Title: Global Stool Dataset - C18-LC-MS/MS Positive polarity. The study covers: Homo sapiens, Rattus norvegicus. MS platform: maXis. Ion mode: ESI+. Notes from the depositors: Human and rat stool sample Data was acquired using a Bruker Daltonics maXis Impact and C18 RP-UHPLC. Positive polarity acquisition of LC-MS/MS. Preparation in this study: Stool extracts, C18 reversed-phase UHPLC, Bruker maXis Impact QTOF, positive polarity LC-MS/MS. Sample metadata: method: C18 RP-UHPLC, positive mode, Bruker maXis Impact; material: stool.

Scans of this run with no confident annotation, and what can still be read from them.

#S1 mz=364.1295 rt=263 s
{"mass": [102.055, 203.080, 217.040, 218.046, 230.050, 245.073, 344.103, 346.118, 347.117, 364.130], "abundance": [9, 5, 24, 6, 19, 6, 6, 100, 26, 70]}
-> Tentative composition C17H19FN3O5+. Estimated probability 0.66.
Peaks:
- 102.055: C4H8NO2+
- 245.073: C13H10FN2O2+
- 346.118: C17H17FN3O4+ (H2O lost)
- 364.130: C17H19FN3O5+ precursor

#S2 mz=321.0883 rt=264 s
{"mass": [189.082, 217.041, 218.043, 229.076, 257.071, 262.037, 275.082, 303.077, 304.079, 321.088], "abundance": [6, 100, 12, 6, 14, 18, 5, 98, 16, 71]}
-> Reads as metal adduct ion. Estimated probability 0.70.

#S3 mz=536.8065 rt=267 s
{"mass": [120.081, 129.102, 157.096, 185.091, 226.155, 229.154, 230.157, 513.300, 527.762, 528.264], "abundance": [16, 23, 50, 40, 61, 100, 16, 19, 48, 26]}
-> No confident formula. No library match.

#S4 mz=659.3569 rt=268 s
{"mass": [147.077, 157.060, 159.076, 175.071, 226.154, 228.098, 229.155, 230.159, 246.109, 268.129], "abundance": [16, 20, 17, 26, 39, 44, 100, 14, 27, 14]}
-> No confident formula. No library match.

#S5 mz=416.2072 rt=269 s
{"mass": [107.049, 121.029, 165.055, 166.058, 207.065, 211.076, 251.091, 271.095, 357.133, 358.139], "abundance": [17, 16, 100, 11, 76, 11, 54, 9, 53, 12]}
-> Tentative composition C23H30NO6+. Estimated probability 0.55.
Peaks:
- 107.049: C7H7O+
- 121.029: C7H5O2+
- 165.055: C9H9O3+
- 207.065: C11H11O4+
- 211.076: C14H11O2+
- 251.091: C13H15O5+
- 271.095: C16H15O4+
- 357.133: C20H21O6+ (C3H9N lost)

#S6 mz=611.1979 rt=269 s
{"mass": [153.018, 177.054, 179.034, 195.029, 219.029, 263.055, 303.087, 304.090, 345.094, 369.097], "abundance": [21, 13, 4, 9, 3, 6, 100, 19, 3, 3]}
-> [M+H]+ of C28H34O15; a weak lead is Hesperidin, COc1ccc(C2CC(=O)c3c(O)cc(OC4OC(COC5OC(C)C(O)C(O)C5O)C(O)C(O)C4O)cc3O2)cc1O or something close to it. Class: Flavonoids. Estimated probability 0.52.
Peaks:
- 153.018: C7H5O4+
- 177.054: C10H9O3+
- 179.034: C9H7O4+
- 195.029: C9H7O5+
- 263.055: C13H11O6+
- 303.087: C16H15O6+
Chance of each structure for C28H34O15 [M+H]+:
- Hesperidin, COc1ccc(C2CC(=O)c3c(O)cc(OC4OC(COC5OC(C)C(O)C(O)C5O)C(O)C(O)C4O)cc3O2)cc1O: 0.52
- Neohesperidin, COc1ccc(C2CC(=O)c3c(O)cc(OC4OC(CO)C(O)C(O)C4OC4OC(C)C(O)C(O)C4O)cc3O2)cc1O: 0.15
- something else: 0.33

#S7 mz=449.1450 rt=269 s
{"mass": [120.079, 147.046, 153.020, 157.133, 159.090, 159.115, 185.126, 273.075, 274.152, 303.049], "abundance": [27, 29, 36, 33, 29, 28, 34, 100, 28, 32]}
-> No confident formula. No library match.

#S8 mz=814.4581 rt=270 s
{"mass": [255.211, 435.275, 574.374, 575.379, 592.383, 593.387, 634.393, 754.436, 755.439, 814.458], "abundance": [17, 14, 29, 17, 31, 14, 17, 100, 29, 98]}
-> Mass differences fit C2H4O2 to 754.436, C6H12O6 to 634.393. No confident formula. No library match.

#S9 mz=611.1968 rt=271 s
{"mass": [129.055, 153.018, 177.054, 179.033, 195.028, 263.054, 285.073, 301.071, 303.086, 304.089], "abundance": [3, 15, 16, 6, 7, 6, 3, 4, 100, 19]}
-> [M+H]+ of C28H34O15; a weak lead is Hesperidin, COc1ccc(C2CC(=O)c3c(O)cc(OC4OC(COC5OC(C)C(O)C(O)C5O)C(O)C(O)C4O)cc3O2)cc1O or something close to it. Class: Flavonoids. Estimated probability 0.52.
Peaks:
- 153.018: C7H5O4+
- 177.054: C10H9O3+
- 179.033: C9H7O4+
- 195.028: C9H7O5+
- 263.054: C13H11O6+
- 303.086: C16H15O6+
Chance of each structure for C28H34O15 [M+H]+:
- Hesperidin, COc1ccc(C2CC(=O)c3c(O)cc(OC4OC(COC5OC(C)C(O)C(O)C5O)C(O)C(O)C4O)cc3O2)cc1O: 0.52
- Neohesperidin, COc1ccc(C2CC(=O)c3c(O)cc(OC4OC(CO)C(O)C(O)C4OC4OC(C)C(O)C(O)C4O)cc3O2)cc1O: 0.15
- something else: 0.33

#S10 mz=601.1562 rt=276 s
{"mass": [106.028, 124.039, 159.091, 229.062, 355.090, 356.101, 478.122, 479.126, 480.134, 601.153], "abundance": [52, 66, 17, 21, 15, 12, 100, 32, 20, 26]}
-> [M+H]+ of C30H24N4O10; a weak lead is Nicofuranose, O=C(OCC1OC(O)(COC(=O)c2cccnc2)C(OC(=O)c2cccnc2)C1OC(=O)c1cccnc1)c1cccnc1 or something close to it. Class: Carboxylic acids and derivatives. Estimated probability 0.56.
Peaks:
- 106.028: C6H4NO+
- 124.039: C6H6NO2+
- 159.091: C10H11N2+
- 356.101: C21H14N3O3+
- 478.122: C24H20N3O8+
- 480.134: C24H22N3O8+
- 601.153: C30H25N4O10+ precursor
Chance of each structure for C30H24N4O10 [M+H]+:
- Nicofuranose, O=C(OCC1OC(O)(COC(=O)c2cccnc2)C(OC(=O)c2cccnc2)C1OC(=O)c1cccnc1)c1cccnc1: 0.56
- O=C(OC1C(O)C(O)C(OC(=O)c2cccnc2)C(OC(=O)c2cccnc2)C1OC(=O)c1cccnc1)c1cccnc1: 0.13
- O=C(OCC(=O)C(OC(=O)c1cccnc1)C(OC(=O)c1cccnc1)C(CO)OC(=O)c1cccnc1)c1cccnc1: 0.03
- something else: 0.28

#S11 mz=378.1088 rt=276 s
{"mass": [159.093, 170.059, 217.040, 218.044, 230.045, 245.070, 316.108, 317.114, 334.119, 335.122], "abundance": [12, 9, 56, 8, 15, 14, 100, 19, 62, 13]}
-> Mass differences fit CO2 to 334.119. Ranked ion formulas (unconfirmed): C18H21NO6P+, score 0.47; C20H16N3O5+, score 0.28. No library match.

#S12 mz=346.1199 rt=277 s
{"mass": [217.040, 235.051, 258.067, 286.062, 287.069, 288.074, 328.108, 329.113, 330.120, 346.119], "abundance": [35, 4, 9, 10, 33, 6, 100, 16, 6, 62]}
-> Likely 3-oxociprofloxacin, O=C1CN(c2cc3c(cc2F)c(=O)c(C(=O)O)cn3C2CC2)CCN1 (C17H16FN3O4, [M+H]+). Class: Quinolines and derivatives. Estimated probability 0.71.
Peaks:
- 286.062: C14H9FN3O3+ (C3H8O lost)
- 287.069: C16H12FO4+ (CH5N3 lost)
- 328.108: C17H15FN3O3+ (H2O lost)
- 346.119: C17H17FN3O4+ precursor
Chance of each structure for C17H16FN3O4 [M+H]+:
- 3-oxociprofloxacin, O=C1CN(c2cc3c(cc2F)c(=O)c(C(=O)O)cn3C2CC2)CCN1: 0.71
- something else: 0.29

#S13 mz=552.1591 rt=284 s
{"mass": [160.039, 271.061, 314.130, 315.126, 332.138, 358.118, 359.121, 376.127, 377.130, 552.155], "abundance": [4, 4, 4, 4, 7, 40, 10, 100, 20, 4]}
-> Tentative composition C24H27FN3O11+. Estimated probability 0.53.

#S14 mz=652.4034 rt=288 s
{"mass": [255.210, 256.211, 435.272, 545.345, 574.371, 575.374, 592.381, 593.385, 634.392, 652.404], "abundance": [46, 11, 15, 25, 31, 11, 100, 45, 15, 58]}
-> Ion C35H58NO10+, likely [M+H]+ of C35H57NO10; structure open. Estimated probability 0.86.
Peaks:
- 255.210: C19H27+
- 435.272: C25H39O6+
- 545.345: C32H49O7+
- 574.371: C33H52NO7+ (C2H6O3 lost)
- 592.381: C33H54NO8+ (C2H4O2 lost)
- 634.392: C35H56NO9+ (H2O lost)
- 652.404: C35H58NO10+ precursor
Chance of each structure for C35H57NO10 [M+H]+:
- CC(=O)OC1CC(CO)CNC12OC1CC3C4CCC5CC(OC6OC(CO)C(O)C(O)C6O)CCC5(C)C4CCC3(C)C1C2C (in silico): 0.21
- something else: 0.79

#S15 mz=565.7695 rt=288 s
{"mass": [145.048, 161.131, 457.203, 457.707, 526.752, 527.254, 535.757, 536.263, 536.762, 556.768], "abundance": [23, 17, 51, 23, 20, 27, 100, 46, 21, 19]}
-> Mass differences fit CH2O to 535.757. No confident formula. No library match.

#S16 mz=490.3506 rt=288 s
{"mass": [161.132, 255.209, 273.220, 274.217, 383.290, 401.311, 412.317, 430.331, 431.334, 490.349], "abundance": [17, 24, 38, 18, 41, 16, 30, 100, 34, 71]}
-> Tentative composition C29H48NO5+. Estimated probability 0.55.
Peaks:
- 161.132: C12H17+
- 255.209: C19H27+
- 273.220: C19H29O+
- 274.217: C18H28NO+
- 383.290: C26H39O2+
- 430.331: C27H44NO3+ (C2H4O2 lost)
- 490.349: C29H48NO5+ precursor

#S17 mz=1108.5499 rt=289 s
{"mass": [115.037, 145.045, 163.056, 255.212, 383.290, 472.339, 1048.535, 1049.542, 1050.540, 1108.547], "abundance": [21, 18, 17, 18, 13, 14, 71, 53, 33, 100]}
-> [M+H]+ of C52H85NO24; a weak lead is CC(=O)OC1C(C)CNC2C(C)C3C(CC4C5CCC6CC(OC7OC(CO)C(OC8OC(CO)C(O)C(OC9OCC(O)C(O)C9O)C8OC8OC(CO)C(O)C(O)C8O)C(O)C7O)CCC6(C)C5CCC43C)OC21O or something close to it. Class: Steroids and steroid derivatives. This scan alone may not settle the call. Estimated probability 0.66.
Peaks:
- 115.037: C5H7O3+
- 255.212: C19H27+
- 383.290: C26H39O2+
- 472.339: C29H46NO4+
- 1048.535: C50H82NO22+ (C2H4O2 lost)
- 1049.542: C51H85O22+ (CHNO2 lost)
- 1050.540: C50H84NO22+ (C2H2O2 lost)
- 1108.547: C52H86NO24+ precursor
Chance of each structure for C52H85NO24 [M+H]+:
- CC(=O)OC1C(C)CNC2C(C)C3C(CC4C5CCC6CC(OC7OC(CO)C(OC8OC(CO)C(O)C(OC9OCC(O)C(O)C9O)C8OC8OC(CO)C(O)C(O)C8O)C(O)C7O)CCC6(C)C5CCC43C)OC21O: 0.14
- CC(=O)OC1CC(CO)CNC12OC1CC3C4CCC5CC(OC6OC(CO)C(OC7OC(CO)C(O)C(OC8OCC(O)C(O)C8O)C7OC7OC(CO)C(O)C(O)C7O)C(O)C6O)CCC5(C)C4CCC3(C)C1C2C (in silico): 0.04
- something else: 0.82

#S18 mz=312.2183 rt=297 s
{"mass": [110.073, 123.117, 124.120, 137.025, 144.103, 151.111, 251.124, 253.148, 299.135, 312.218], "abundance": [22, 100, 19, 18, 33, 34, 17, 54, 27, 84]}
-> Ion formula C17H30NO4+; adduct and structure open. This scan alone may not settle the call.

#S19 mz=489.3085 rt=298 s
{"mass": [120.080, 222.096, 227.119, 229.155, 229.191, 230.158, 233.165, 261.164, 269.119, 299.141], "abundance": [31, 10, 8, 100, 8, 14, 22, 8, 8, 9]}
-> Tentative composition C26H41N4O5+. Estimated probability 0.57.
Peaks:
- 120.080: C8H10N+
- 227.119: C14H15N2O+
- 229.155: C11H21N2O3+
- 229.191: C12H25N2O2+
- 233.165: C14H21N2O+
- 261.164: C20H21+
- 269.119: C17H17O3+
- 299.141: C17H19N2O3+

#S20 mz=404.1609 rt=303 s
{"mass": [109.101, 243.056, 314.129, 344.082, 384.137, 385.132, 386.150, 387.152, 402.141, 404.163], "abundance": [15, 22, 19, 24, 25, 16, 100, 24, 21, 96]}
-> Tentatively CCOC(=O)N1CCN(c2cc3c(cc2F)c(=O)c(C(=O)O)cn3C2CC2)CC1 (C20H22FN3O5, [M+H]+). Estimated probability 0.50.
Peaks:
- 109.101: C8H13+
- 243.056: C13H8FN2O2+
- 386.150: C20H21FN3O4+ (H2O lost)
- 404.163: C20H23FN3O5+ precursor
Chance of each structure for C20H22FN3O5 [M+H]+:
- CCOC(=O)N1CCN(c2cc3c(cc2F)c(=O)c(C(=O)O)cn3C2CC2)CC1: 0.50
- something else: 0.50

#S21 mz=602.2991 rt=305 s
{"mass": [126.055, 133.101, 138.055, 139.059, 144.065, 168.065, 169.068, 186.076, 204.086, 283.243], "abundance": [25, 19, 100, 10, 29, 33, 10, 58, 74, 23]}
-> Tentative composition C29H48NO10S+. Estimated probability 0.61.
Peaks:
- 126.055: C6H8NO2+
- 133.101: C10H13+
- 138.055: C7H8NO2+
- 144.065: C6H10NO3+
- 168.065: C8H10NO3+
- 186.076: C8H12NO4+

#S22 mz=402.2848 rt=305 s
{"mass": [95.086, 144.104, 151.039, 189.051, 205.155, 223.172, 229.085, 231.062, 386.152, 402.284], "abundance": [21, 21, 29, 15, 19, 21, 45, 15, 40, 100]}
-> Fragments with one fitting formula: 95.086 C7H11+. No confident formula. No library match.

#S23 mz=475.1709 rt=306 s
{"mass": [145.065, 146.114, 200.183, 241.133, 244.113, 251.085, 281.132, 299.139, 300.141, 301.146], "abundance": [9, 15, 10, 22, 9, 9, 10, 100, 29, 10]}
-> Mass differences fit C6H8O6 to 299.139. No confident formula. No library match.

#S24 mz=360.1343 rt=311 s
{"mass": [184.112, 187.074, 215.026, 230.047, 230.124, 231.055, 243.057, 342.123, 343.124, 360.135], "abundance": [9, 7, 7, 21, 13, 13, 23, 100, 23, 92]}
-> [M+H]+ of C18H18FN3O4; a weak lead is O=CN1CCN(c2cc3c(cc2F)c(=O)c(C(=O)O)cn3C2CC2)CC1 or something close to it. Class: Quinolines and derivatives. Estimated probability 0.52.
Peaks:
- 342.123: C18H17FN3O3+ (H2O lost)
- 360.135: C18H19FN3O4+ precursor
Chance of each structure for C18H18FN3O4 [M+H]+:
- O=CN1CCN(c2cc3c(cc2F)c(=O)c(C(=O)O)cn3C2CC2)CC1: 0.27
- CN1CCN(c2cc3c(cc2F)c(=O)c(C(=O)O)cn3C2CC2)CC1=O: 0.24
- O=C1CCN(c2cc3c(cc2F)c(=O)c(C(=O)O)cn3C2CC2)CCN1: 0.09
- something else: 0.40

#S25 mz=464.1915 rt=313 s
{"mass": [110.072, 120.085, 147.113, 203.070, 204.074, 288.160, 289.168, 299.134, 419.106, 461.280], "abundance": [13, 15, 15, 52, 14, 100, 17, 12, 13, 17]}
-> Ion C23H30NO9+, likely [M+H]+ of C23H29NO9; structure open. Class: Organooxygen compounds. This scan alone may not settle the call. Estimated probability 0.92.
Peaks:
- 203.070: C12H11O3+
- 288.160: C17H22NO3+
- 299.134: C11H23O9+
Chance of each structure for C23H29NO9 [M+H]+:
- COc1cc(C=CC=CC(=O)N2CCCCC2)ccc1OC1OC(C(=O)O)C(O)C(O)C1O (in silico): 0.19
- COc1ccc(C=CC=CC(=O)N2CCCCC2)cc1OC1OC(C(=O)O)C(O)C(O)C1O (in silico): 0.03
- something else: 0.78

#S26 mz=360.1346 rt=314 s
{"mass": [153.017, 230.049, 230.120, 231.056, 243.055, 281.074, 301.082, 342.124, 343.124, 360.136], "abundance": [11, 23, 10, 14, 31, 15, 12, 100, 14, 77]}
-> [M+H]+ of C18H18FN3O4; a weak lead is O=CN1CCN(c2cc3c(cc2F)c(=O)c(C(=O)O)cn3C2CC2)CC1 or something close to it. Class: Quinolines and derivatives. Estimated probability 0.51.
Peaks:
- 153.017: C7H5O4+
- 281.074: C16H10FN2O2+ (C2H9NO2 lost)
- 342.124: C18H17FN3O3+ (H2O lost)
- 360.136: C18H19FN3O4+ precursor
Chance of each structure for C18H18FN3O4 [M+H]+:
- O=CN1CCN(c2cc3c(cc2F)c(=O)c(C(=O)O)cn3C2CC2)CC1: 0.26
- CN1CCN(c2cc3c(cc2F)c(=O)c(C(=O)O)cn3C2CC2)CC1=O: 0.24
- O=C1CCN(c2cc3c(cc2F)c(=O)c(C(=O)O)cn3C2CC2)CCN1: 0.09
- something else: 0.41

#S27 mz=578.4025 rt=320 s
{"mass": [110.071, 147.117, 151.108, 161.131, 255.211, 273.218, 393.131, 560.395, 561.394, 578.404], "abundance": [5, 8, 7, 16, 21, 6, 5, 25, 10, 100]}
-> Tentative composition C33H56NO7+. This scan alone may not settle the call. Estimated probability 0.82.
Peaks:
- 147.117: C11H15+
- 161.131: C12H17+
- 255.211: C19H27+
- 273.218: C19H29O+
- 560.395: C33H54NO6+ (H2O lost)
- 578.404: C33H56NO7+ precursor
Chance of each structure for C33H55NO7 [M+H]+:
- CC1CCC2(NC1)OC1CC3C4CCC5CC(OC6OC(CO)C(O)C(O)C6O)CCC5(C)C4CCC3(C)C1C2C: 0.17
- Capsicastrine, CC1CCC(C(C)C2C(O)CC3C4CC=C5CC(OC6OC(CO)C(O)C(O)C6O)CCC5(C)C4CCC32C)NC1: 0.16
- CC1CC=C(C(C)C2CCC3C4CC(O)C5CC(OC6OC(CO)C(O)C(O)C6O)CCC5(C)C4CCC23C)NC1: 0.03
- something else: 0.64

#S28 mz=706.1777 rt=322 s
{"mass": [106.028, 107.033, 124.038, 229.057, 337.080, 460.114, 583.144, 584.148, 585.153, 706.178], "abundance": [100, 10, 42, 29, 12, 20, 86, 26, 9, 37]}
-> Tentative composition C36H28N5O11+. Estimated probability 0.61.
Peaks:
- 106.028: C6H4NO+
- 124.038: C6H6NO2+
- 706.178: C36H28N5O11+ precursor
Chance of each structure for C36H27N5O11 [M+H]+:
- O=C(OCC1OC(OC(=O)c2cccnc2)C(OC(=O)c2cccnc2)C(OC(=O)c2cccnc2)C1OC(=O)c1cccnc1)c1cccnc1 (in silico): 0.09
- O=C(OC1C(O)C(OC(=O)c2cccnc2)C(OC(=O)c2cccnc2)C(OC(=O)c2cccnc2)C1OC(=O)c1cccnc1)c1cccnc1: 0.08
- O=CC(OC(=O)c1cccnc1)C(OC(=O)c1cccnc1)C(OC(=O)c1cccnc1)C(COC(=O)c1cccnc1)OC(=O)c1cccnc1: 0.06
- something else: 0.77

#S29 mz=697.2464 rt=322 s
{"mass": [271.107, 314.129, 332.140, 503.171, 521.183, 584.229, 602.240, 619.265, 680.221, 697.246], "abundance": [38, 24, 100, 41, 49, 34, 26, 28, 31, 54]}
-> Mass differences fit NH3 to 680.221. Ranked ion formulas (unconfirmed): C37H37N4O10+, score 0.20; C31H41N2O16+, score 0.17. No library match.

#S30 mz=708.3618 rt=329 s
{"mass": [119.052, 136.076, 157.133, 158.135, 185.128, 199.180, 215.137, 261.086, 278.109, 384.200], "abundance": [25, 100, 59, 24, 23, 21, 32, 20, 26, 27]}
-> No confident formula. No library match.

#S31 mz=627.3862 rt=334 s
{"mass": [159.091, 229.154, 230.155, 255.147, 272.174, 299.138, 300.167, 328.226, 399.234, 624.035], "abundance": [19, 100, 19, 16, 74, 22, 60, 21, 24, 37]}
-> Ion C33H51N6O6+, likely [M+H]+ of C33H50N6O6; structure open. Class: Polypeptides. This scan alone may not settle the call. Estimated probability 0.92.
Peaks:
- 159.091: C10H11N2+
- 229.154: C11H21N2O3+
- 299.138: C17H19N2O3+
- 328.226: C21H30NO2+

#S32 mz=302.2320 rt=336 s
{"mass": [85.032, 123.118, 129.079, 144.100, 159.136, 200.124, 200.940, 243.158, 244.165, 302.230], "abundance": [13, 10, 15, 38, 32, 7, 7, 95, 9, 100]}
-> A weak lead: CAR 9:0, C16H31NO4, [M+H]+. Estimated probability 0.58.
Peaks:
- 144.100: C7H14NO2+
- 159.136: C9H19O2+
- 243.158: C13H23O4+ (C3H9N lost)
- 302.230: C16H32NO4+ precursor

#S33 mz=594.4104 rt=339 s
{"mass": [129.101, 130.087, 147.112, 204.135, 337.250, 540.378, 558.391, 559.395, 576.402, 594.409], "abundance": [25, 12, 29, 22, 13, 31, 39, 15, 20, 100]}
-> [M+H]+ of C32H55N3O7; a weak lead is CC(CCC(=O)NCC(=O)NC(CCCCN)C(=O)O)C1CCC2C3C(O)CC4CC(O)CCC4(C)C3CC(O)C12C or something close to it. Class: Steroids and steroid derivatives. Estimated probability 0.53.
Peaks:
- 129.101: C6H13N2O+
- 130.087: C6H12NO2+
- 147.112: C6H15N2O2+
- 204.135: C8H18N3O3+
- 337.250: C19H33N2O3+
- 540.378: C32H50N3O4+ (3 H2O lost)
- 558.391: C32H52N3O5+ (2 H2O lost)
- 576.402: C32H54N3O6+ (H2O lost)
- 594.409: C32H56N3O7+ precursor
Chance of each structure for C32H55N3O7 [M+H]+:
- CC(CCC(=O)NCC(=O)NC(CCCCN)C(=O)O)C1CCC2C3C(O)CC4CC(O)CCC4(C)C3CC(O)C12C: 0.53
- CC(CCC(=O)NCC(=O)NCCCCC(N)C(=O)O)C1CCC2C3C(O)CC4CC(O)CCC4(C)C3CC(O)C12C: 0.15
- something else: 0.32

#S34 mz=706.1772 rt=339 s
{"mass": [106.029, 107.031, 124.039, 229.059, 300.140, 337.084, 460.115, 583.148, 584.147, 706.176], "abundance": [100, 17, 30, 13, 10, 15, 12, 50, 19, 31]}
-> Tentative composition C36H28N5O11+. Estimated probability 0.61.
Peaks:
- 106.029: C6H4NO+
- 124.039: C6H6NO2+
- 229.059: C12H9N2O3+
- 706.176: C36H28N5O11+ precursor
Chance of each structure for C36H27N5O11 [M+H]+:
- O=C(OCC1OC(OC(=O)c2cccnc2)C(OC(=O)c2cccnc2)C(OC(=O)c2cccnc2)C1OC(=O)c1cccnc1)c1cccnc1 (in silico): 0.09
- O=C(OC1C(O)C(OC(=O)c2cccnc2)C(OC(=O)c2cccnc2)C(OC(=O)c2cccnc2)C1OC(=O)c1cccnc1)c1cccnc1: 0.08
- O=CC(OC(=O)c1cccnc1)C(OC(=O)c1cccnc1)C(OC(=O)c1cccnc1)C(COC(=O)c1cccnc1)OC(=O)c1cccnc1: 0.06
- something else: 0.77
